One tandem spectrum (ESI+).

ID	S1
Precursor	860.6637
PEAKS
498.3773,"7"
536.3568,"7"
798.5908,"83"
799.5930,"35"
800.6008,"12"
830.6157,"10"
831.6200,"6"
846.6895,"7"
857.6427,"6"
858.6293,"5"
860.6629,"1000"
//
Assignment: Best ion formula, uncertain: C49H91NNaO9+. Another ion of the same compound would help confirm this. Observed at 8.7 min.

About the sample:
Organism or sample type: Suillellus amygdalinus
Mass spectrometer: impact HD
Sample: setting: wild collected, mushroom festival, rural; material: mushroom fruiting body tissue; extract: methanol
Project: Mount Pisgah Mushrooms 2019 Samples
Keywords: Mushrooms, Mount Pisgah
Accession: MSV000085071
